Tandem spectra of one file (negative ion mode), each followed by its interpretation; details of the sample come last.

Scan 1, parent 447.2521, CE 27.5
78.9591 ... 6.9% O3P-
110.9854 ... 5.8% CH4O4P-
167.0115 ... 2.9%
185.0219 ... 3.3%
279.2331 ... 100.0% C18H31O2-
280.2368 ... 8.1%
447.2521 ... 6.9% precursor
What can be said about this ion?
Tentatively CCCCCC=CCC=CCCCCCCCC(=O)OCC(O)COP(=O)(O)OC or a related isomer (C22H41O7P, [M-H]-). Class: Glycerophospholipids. (p = 0.56).
Candidates for C22H41O7P [M-H]-, with the chance of each: CCCCCC=CCC=CCCCCCCCC(=O)OCC(O)COP(=O)(O)OC, p=0.56 | CCCCCC=CCC=CCCCCCCCC(=O)OC(CO)COP(=O)(O)OC (in silico), p=0.06 | not listed, p=0.38

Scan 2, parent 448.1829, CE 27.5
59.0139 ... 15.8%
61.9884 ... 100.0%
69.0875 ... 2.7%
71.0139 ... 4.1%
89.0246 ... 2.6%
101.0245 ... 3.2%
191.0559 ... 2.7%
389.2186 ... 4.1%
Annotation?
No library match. Candidate ion formulas, none certain: C19H30NO11- (score 0.89, explains 81%). If C19H30NO11-: assigned ions: 71.0139 C3H3O2-, 59.0139 C2H3O2-.

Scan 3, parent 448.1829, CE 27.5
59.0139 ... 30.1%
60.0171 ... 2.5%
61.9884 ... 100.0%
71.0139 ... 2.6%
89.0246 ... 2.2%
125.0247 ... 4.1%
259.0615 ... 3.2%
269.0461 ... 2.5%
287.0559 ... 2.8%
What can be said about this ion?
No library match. No formula scored well. Fragments with one fitting formula: 59.0139 C2H3O2-.

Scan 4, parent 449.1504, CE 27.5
62.9642 ... 28.7%
78.9591 ... 74.7% O3P-
80.9747 ... 36.2% H2O3P-
116.9290 ... 2.5%
149.0010 ... 19.6% C4H6O4P-
152.9961 ... 1.5%
179.0119 ... 1.8%
179.8507 ... 1.5%
205.1603 ... 7.9% C14H21O-
242.9829 ... 5.7% C5H9O7P2-
285.1266 ... 1.8%
310.0300 ... 2.9%
355.1685 ... 18.8% C18H28O5P-
385.1786 ... 27.3%
386.1841 ... 1.6%
449.1495 ... 100.0% precursor
What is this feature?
Likely formula C19H32O8P2 ([M-H]-, ion C19H31O8P2-). (p = 0.72).

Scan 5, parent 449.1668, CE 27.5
59.0138 ... 11.3% C2H3O2-
61.9883 ... 5.1%
71.0138 ... 3.3%
73.0295 ... 3.9%
87.0089 ... 3.5%
89.0244 ... 3.3%
101.0245 ... 3.0%
113.0248 ... 2.4%
135.0455 ... 4.7% C8H7O2-
137.0973 ... 9.9% C9H13O-
155.1079 ... 100.0% C9H15O2-
156.1110 ... 3.6%
193.0137 ... 2.4%
199.0977 ... 60.4% C10H15O4-
200.1008 ... 2.7%
287.1138 ... 44.9% C13H19O7-
288.1185 ... 2.4%
329.0658 ... 3.4%
449.1622 ... 6.9% precursor
Annotation?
Tentative composition C19H29O12-. (p = 0.83).

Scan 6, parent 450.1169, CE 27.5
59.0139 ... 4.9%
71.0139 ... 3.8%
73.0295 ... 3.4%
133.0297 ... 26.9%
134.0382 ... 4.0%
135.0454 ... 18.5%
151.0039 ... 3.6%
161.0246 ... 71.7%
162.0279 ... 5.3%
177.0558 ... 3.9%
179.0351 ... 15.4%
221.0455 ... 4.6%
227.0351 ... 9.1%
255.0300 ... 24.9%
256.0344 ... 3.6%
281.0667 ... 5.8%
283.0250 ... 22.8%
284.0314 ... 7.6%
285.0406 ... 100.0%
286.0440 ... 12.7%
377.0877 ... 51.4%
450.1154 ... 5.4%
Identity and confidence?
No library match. Candidate ion formulas, none certain: C22H19F3NO6- (score 0.60, explains 97%). The first would be C22H20F3NO6 as [M-H]-. If C22H19F3NO6-: peaks explained: 285.0406 C15H9O6-, 227.0351 C13H7O4-, 221.0455 C11H9O5-, 179.0351 C9H7O4-, 161.0246 C9H5O3-, 135.0454 C8H7O2-, 133.0297 C8H5O2-, 59.0139 C2H3O2-.

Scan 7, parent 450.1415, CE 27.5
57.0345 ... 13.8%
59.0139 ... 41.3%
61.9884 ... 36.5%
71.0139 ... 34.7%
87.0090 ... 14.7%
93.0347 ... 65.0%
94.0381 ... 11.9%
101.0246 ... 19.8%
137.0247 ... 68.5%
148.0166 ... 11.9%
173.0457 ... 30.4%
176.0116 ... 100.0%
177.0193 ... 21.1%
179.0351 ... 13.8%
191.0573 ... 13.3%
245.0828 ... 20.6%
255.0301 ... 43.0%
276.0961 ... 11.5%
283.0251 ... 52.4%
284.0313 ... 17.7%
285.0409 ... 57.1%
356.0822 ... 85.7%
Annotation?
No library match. No formula scored well. Fragments with one fitting formula: 101.0246 C4H5O3-, 93.0347 C6H5O-, 87.0090 C3H3O3-, 71.0139 C3H3O2-, 59.0139 C2H3O2-, 57.0345 C3H5O-. Often a marker: 93.0347 (phenolate); isomers are possible.

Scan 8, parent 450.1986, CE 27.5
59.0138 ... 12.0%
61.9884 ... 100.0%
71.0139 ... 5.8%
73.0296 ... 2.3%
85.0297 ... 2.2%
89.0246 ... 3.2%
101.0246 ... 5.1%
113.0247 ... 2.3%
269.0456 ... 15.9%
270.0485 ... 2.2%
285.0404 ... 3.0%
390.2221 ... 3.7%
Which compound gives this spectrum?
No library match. No formula scored well. Fragments with one fitting formula: 101.0246 C4H5O3-, 71.0139 C3H3O2-, 59.0138 C2H3O2-.

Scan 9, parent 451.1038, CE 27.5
59.0138 ... 8.1% C2H3O2-
109.0296 ... 48.7% C6H5O2-
123.0453 ... 29.8% C7H7O2-
135.0453 ... 10.5% C8H7O2-
151.0404 ... 13.7% C8H7O3-
161.0246 ... 15.9% C9H5O3-
163.0040 ... 32.8%
164.0114 ... 8.9%
165.0195 ... 8.6% C8H5O4-
177.0194 ... 46.7% C9H5O4-
189.0195 ... 38.0%
190.0272 ... 11.7% C10H6O4-•
191.0352 ... 15.6% C10H7O4-
205.0143 ... 29.2%
217.0143 ... 25.1%
219.0300 ... 16.7% C11H7O5-
231.0300 ... 9.1% C12H7O5-
289.1445 ... 13.4%
329.0669 ... 86.3% C17H13O7-
341.0666 ... 100.0% C18H13O7-
342.0703 ... 9.3%
451.1035 ... 38.6% precursor
Which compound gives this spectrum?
Likely formula C24H20O9 ([M-H]-, ion C24H19O9-). Class: Flavonoids. (p = 0.94).
Candidates for C24H20O9 [M-H]-, with the chance of each: Cinchonain-Ib, O=C1CC(c2ccc(O)c(O)c2)c2c(cc(O)c3c2OC(c2ccc(O)c(O)c2)C(O)C3)O1, p=0.30 | cinchonain Id, O=C1CC(c2ccc(O)c(O)c2)c2c(O)cc3c(c2O1)CC(O)C(c1ccc(O)c(O)c1)O3, p=0.21 | O=C1CC(c2ccc(O)c(O)c2)c2c(cc3c(c2O)CC(O)C(c2ccc(O)c(O)c2)O3)O1, p=0.05 | not listed, p=0.44

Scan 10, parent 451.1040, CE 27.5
109.0296 ... 23.2% C6H5O2-
123.0453 ... 12.8% C7H7O2-
133.0295 ... 4.5% C8H5O2-
147.0454 ... 4.1% C9H7O2-
151.0403 ... 6.2% C8H7O3-
161.0246 ... 6.4% C9H5O3-
177.0194 ... 26.2% C9H5O4-
189.0195 ... 57.8%
190.0269 ... 11.8% C10H6O4-•
191.0352 ... 10.4% C10H7O4-
203.0353 ... 5.2% C11H7O4-
216.0064 ... 8.3%
217.0142 ... 33.7%
218.0202 ... 2.7%
219.0299 ... 13.6% C11H7O5-
231.0300 ... 10.2% C12H7O5-
299.0551 ... 2.1%
341.0667 ... 100.0% C18H13O7-
342.0698 ... 7.7%
451.1036 ... 24.0% precursor
Best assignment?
Likely formula C24H20O9 ([M-H]-, ion C24H19O9-). Class: Flavonoids. (p = 1.00).
Candidates for C24H20O9 [M-H]-, with the chance of each: Cinchonain-Ib, O=C1CC(c2ccc(O)c(O)c2)c2c(cc(O)c3c2OC(c2ccc(O)c(O)c2)C(O)C3)O1, p=0.30 | cinchonain Id, O=C1CC(c2ccc(O)c(O)c2)c2c(O)cc3c(c2O1)CC(O)C(c1ccc(O)c(O)c1)O3, p=0.21 | O=C1CC(c2ccc(O)c(O)c2)c2c(cc3c(c2O)CC(O)C(c2ccc(O)c(O)c2)O3)O1, p=0.05 | not listed, p=0.44

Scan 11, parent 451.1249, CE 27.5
83.0138 ... 3.2%
97.0296 ... 5.2% C5H5O2-
109.0296 ... 16.6% C6H5O2-
121.0295 ... 3.6%
123.0454 ... 13.0% C7H7O2-
125.0246 ... 13.5% C6H5O3-
137.0246 ... 15.8% C7H5O3-
149.0246 ... 4.7% C8H5O3-
151.0401 ... 7.0% C8H7O3-
161.0249 ... 5.2% C9H5O3-
161.0612 ... 4.2% C10H9O2-
164.0113 ... 3.5%
165.0193 ... 6.7% C8H5O4-
179.0351 ... 4.3% C9H7O4-
187.0401 ... 3.3%
188.0480 ... 3.4%
203.0714 ... 9.2% C12H11O3-
205.0505 ... 4.9% C11H9O4-
245.0821 ... 12.5% C14H13O4-
289.0720 ... 100.0% C15H13O6-
290.0755 ... 8.2%
451.1245 ... 6.9% precursor
Identity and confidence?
Tentatively Catechin 7-O-glucopyranoside, OCC1OC(Oc2cc(O)c3c(c2)OC(c2ccc(O)c(O)c2)C(O)C3)C(O)C(O)C1O or a related isomer (C21H24O11, [M-H]-). Class: Flavonoids. (p = 0.52).
Candidates for C21H24O11 [M-H]-, with the chance of each: Catechin 7-O-glucopyranoside, OCC1OC(Oc2cc(O)c3c(c2)OC(c2ccc(O)c(O)c2)C(O)C3)C(O)C(O)C1O, p=0.38 | Catechin-5-O-glucoside, OCC1OC(Oc2cc(O)cc3c2CC(O)C(c2ccc(O)c(O)c2)O3)C(O)C(O)C1O, p=0.14 | not listed, p=0.48

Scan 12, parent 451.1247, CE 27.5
83.0138 ... 2.6%
95.0502 ... 2.8%
97.0296 ... 4.5% C5H5O2-
109.0295 ... 18.7% C6H5O2-
121.0297 ... 3.8%
123.0453 ... 12.8% C7H7O2-
125.0246 ... 12.4% C6H5O3-
137.0246 ... 9.1% C7H5O3-
139.0401 ... 3.0%
149.0247 ... 5.5% C8H5O3-
151.0402 ... 7.7% C8H7O3-
161.0609 ... 3.9%
165.0194 ... 4.2% C8H5O4-
179.0352 ... 4.7% C9H7O4-
187.0403 ... 4.0% C11H7O3-
188.0480 ... 3.6%
203.0717 ... 9.7% C12H11O3-
205.0508 ... 7.9% C11H9O4-
221.0822 ... 3.2%
245.0819 ... 14.1% C14H13O4-
289.0719 ... 100.0% C15H13O6-
290.0757 ... 7.5%
Best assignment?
Tentatively Catechin 7-O-glucopyranoside, OCC1OC(Oc2cc(O)c3c(c2)OC(c2ccc(O)c(O)c2)C(O)C3)C(O)C(O)C1O or a related isomer (C21H24O11, [M-H]-). Class: Flavonoids. (p = 0.52).
Candidates for C21H24O11 [M-H]-, with the chance of each: Catechin 7-O-glucopyranoside, OCC1OC(Oc2cc(O)c3c(c2)OC(c2ccc(O)c(O)c2)C(O)C3)C(O)C(O)C1O, p=0.38 | Catechin-5-O-glucoside, OCC1OC(Oc2cc(O)cc3c2CC(O)C(c2ccc(O)c(O)c2)O3)C(O)C(O)C1O, p=0.14 | not listed, p=0.48

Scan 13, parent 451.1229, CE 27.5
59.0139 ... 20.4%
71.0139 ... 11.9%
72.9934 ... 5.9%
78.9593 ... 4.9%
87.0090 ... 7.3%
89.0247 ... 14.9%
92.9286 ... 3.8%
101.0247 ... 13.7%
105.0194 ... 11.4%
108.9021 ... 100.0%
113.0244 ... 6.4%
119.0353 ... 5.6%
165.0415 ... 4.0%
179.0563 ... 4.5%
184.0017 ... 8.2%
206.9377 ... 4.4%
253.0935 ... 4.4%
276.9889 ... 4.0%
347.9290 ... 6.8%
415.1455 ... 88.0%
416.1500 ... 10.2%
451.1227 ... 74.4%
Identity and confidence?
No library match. No formula scored well. Mass differences fit HCl to 415.1455. Fragments with one fitting formula: 113.0244 C5H5O3-, 105.0194 C3H5O4-, 101.0247 C4H5O3-, 89.0247 C3H5O3-, 87.0090 C3H3O3-, 72.9934 C2HO3-, 71.0139 C3H3O2-, 59.0139 C2H3O2-.

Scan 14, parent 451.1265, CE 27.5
59.0138 ... 33.7% C2H3O2-
71.0138 ... 20.5% C3H3O2-
73.0295 ... 10.6% C3H5O2-
81.0346 ... 13.9% C5H5O-
83.0139 ... 9.2% C4H3O2-
85.0296 ... 10.0% C4H5O2-
89.0245 ... 9.4% C3H5O3-
95.0504 ... 10.2% C6H7O-
101.0244 ... 18.6% C4H5O3-
109.0297 ... 10.3% C6H5O2-
113.0246 ... 8.6% C5H5O3-
123.0454 ... 16.1% C7H7O2-
125.0246 ... 30.3% C6H5O3-
135.0454 ... 11.1% C8H7O2-
161.0458 ... 9.1% C6H9O5-
167.0350 ... 62.9% C8H7O4-
179.0352 ... 7.9% C9H7O4-
209.0456 ... 41.1% C10H9O5-
319.1762 ... 23.1%
331.0825 ... 100.0% C17H15O7-
332.0856 ... 8.1%
361.0929 ... 21.6% C18H17O8-
What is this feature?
[M-H]- of C21H24O11; probably Aspalathin, O=C(CCc1ccc(O)c(O)c1)c1c(O)cc(O)c(C2OC(CO)C(O)C(O)C2O)c1O or a near isomer. Class: Linear 1,3-diarylpropanoids. (p = 0.76).
Candidates for C21H24O11 [M-H]-, with the chance of each: Aspalathin, O=C(CCc1ccc(O)c(O)c1)c1c(O)cc(O)c(C2OC(CO)C(O)C(O)C2O)c1O, p=0.13 | not listed, p=0.87

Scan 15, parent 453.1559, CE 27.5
61.9881 ... 4.1%
117.0343 ... 2.8%
118.0425 ... 5.3%
161.0246 ... 2.0%
162.0313 ... 3.9%
176.0115 ... 4.6%
189.0196 ... 22.4%
190.0271 ... 32.6% C10H6O4-•
201.0194 ... 29.2%
202.0265 ... 6.6%
222.0171 ... 3.1%
225.0552 ... 3.3%
227.0712 ... 6.3% C14H11O3-
229.0506 ... 4.9% C13H9O4-
230.0577 ... 3.8%
243.0667 ... 11.0% C14H11O4-
244.0742 ... 45.7% C14H12O4-•
245.0820 ... 100.0% C14H13O4-
246.0856 ... 5.5%
453.1560 ... 8.1% precursor
What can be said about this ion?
Likely formula C25H26O8 ([M-H]-, ion C25H25O8-). (p = 0.80).
Candidates for C25H26O8 [M-H]-, with the chance of each: COc1cc(C2Oc3cc(CCc4cc(O)cc(O)c4)ccc3OC2CO)cc(OC)c1O, p=0.19 | not listed, p=0.81

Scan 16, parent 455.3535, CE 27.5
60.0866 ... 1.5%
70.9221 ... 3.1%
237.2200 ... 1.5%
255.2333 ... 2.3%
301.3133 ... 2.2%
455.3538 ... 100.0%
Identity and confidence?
Tentative composition C30H47O3-.

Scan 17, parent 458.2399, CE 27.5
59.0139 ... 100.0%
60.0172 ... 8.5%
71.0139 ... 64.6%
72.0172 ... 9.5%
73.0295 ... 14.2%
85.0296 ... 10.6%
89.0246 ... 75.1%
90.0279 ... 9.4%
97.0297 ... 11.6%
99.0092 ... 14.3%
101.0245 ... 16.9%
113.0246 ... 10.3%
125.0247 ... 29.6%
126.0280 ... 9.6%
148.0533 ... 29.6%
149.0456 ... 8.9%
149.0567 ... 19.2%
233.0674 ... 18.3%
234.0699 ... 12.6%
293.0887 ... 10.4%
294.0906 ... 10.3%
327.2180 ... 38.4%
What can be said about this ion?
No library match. Candidate ion formulas, none certain: C22H36NO9- (score 0.80, explains 82%). The first would be C22H37NO9 as [M-H]-. If C22H36NO9-: main product ions: 327.2180 C18H31O5-, 293.0887 C11H17O9-, 233.0674 C9H13O7-, 149.0456 C5H9O5-, 125.0247 C6H5O3-, 113.0246 C5H5O3-, 101.0245 C4H5O3-, 99.0092 C4H3O3-, 97.0297 C5H5O2-, 89.0246 C3H5O3-, 85.0296 C4H5O2-, 73.0295 C3H5O2-, 71.0139 C3H3O2-, 59.0139 C2H3O2-.

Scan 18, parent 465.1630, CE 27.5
59.0138 ... 100.0% C2H3O2-
69.0346 ... 14.7% C4H5O-
71.0138 ... 44.9% C3H3O2-
73.0295 ... 58.6% C3H5O2-
83.0138 ... 15.0% C4H3O2-
85.0296 ... 13.2% C4H5O2-
85.0660 ... 14.4% C5H9O-
87.0088 ... 12.2% C3H3O3-
89.0245 ... 27.0% C3H5O3-
101.0245 ... 52.5% C4H5O3-
113.0246 ... 48.4% C5H5O3-
113.0609 ... 34.3% C6H9O2-
115.0402 ... 12.3% C5H7O3-
119.0350 ... 12.8% C4H7O4-
131.0352 ... 14.9% C5H7O4-
133.0506 ... 6.6% C5H9O4-
139.0400 ... 10.9% C7H7O3-
161.0453 ... 11.5% C6H9O5-
275.0773 ... 46.6% C11H15O8-
293.0879 ... 42.1% C11H17O9-
302.0348 ... 8.5%
335.0985 ... 85.9% C13H19O10-
What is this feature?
Tentative composition C19H29O13-. (p = 0.78).

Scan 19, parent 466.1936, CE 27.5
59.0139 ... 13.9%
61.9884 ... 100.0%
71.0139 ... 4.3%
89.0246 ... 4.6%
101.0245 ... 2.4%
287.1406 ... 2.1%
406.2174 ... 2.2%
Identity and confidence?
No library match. No formula scored well. Fragments with one fitting formula: 59.0139 C2H3O2-.

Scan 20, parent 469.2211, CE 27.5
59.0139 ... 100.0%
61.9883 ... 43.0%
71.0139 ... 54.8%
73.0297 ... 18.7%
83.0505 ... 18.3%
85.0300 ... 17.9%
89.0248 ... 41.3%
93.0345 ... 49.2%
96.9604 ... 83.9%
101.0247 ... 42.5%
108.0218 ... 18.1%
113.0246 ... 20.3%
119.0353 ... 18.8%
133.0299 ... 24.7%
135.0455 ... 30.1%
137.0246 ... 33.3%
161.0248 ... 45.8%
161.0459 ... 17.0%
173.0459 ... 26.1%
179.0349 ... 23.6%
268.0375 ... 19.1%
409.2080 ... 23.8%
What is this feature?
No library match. No formula scored well. Fragments with one fitting formula: 161.0459 C6H9O5-, 119.0353 C4H7O4-, 113.0246 C5H5O3-, 101.0247 C4H5O3-, 89.0248 C3H5O3-, 85.0300 C4H5O2-, 83.0505 C5H7O-, 73.0297 C3H5O2-, 71.0139 C3H3O2-, 59.0139 C2H3O2-. Often a marker: 161.0459 (hexose fragment), 113.0246 (hexuronic acid or hexose fragment), 89.0248 (lactate); isomers are possible.

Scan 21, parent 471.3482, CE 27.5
407.3321 ... 3.5% C29H43O-
408.3372 ... 0.5%
471.3483 ... 100.0% precursor
What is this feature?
Tentative composition C30H47O4-. (p = 0.78).

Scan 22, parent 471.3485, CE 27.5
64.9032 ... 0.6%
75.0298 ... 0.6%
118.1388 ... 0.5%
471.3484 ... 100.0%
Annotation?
Tentative composition C30H47O4-.

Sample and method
Species named by the depositors: Clematis chinensis
Instrument: Q Exactive
Study: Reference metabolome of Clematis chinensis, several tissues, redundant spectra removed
